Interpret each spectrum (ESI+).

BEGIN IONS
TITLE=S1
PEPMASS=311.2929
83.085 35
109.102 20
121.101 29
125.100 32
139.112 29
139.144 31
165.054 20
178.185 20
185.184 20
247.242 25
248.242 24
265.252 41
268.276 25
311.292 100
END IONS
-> Ion C20H39O2+, likely [M+H]+ of C20H38O2; structure open. RT 472 s.

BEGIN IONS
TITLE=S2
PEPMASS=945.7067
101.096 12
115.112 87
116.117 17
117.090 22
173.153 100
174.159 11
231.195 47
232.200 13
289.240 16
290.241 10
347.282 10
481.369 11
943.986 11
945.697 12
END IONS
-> Tentative composition C49H101O16+. RT 497 s.
Ranked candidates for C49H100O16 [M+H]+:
- CCCCOC(C)COC(C)COC(C)COC(C)COC(C)COC(C)COC(C)COC(C)COC(C)COC(C)COC(C)COC(C)COC(C)COC(C)COC(C)CO 0.11
- CCCCOCC(C)OCC(C)OCC(C)OCC(C)OCC(C)OCC(C)OCC(C)OCC(C)OCC(C)OCC(C)OCC(C)OCC(C)OCC(C)OCC(C)OCC(C)O (in silico) 0.07
- CC(C)COC(C)COC(C)COC(C)COC(C)COC(C)COC(C)COC(C)COC(C)COC(C)COC(C)COC(C)COC(C)COC(C)COC(C)COC(C)CO 0.06
- not listed 0.76
Annotated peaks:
- 101.096 = C6H13O+
- 115.112 = C7H15O+
- 117.090 = C6H13O2+
- 173.153 = C10H21O2+
- 231.195 = C13H27O3+
- 289.240 = C16H33O4+
- 347.282 = C19H39O5+
- 945.697 = precursor

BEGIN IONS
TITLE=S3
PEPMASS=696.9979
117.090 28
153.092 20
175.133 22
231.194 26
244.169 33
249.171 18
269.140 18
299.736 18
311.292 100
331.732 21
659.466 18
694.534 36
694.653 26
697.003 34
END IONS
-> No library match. No confident formula. RT 504 s.

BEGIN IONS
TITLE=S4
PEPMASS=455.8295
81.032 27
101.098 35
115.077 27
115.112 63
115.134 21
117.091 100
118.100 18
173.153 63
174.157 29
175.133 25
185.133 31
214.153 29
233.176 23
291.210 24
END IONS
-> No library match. No confident formula. RT 488 s.

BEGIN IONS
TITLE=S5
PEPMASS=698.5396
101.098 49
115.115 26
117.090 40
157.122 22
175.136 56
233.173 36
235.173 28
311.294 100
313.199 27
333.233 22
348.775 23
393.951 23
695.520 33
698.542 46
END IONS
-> Tentative composition C36H76NO11+. A better scan would help confirm this. RT 505 s.
Annotated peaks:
- 117.090 = C6H13O2+
- 157.122 = C9H17O2+
- 233.173 = C12H25O4+
- 311.294 = C20H39O2+
- 313.199 = C17H29O5+
- 698.542 = precursor

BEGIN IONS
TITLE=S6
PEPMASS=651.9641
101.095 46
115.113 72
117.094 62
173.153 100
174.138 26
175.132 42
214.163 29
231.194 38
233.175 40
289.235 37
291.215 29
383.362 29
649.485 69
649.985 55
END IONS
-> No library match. No confident formula. By mass alone: 115.113 C7H15O+. RT 580 s.

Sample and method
Organism: Homo sapiens
MS platform: maXis
Clinical group: healthy
Treatment: common beauty products applied
Time: week 5.5
Method: C18 positive ESI, maXis Q-TOF
Material: skin swab, Arm
Project: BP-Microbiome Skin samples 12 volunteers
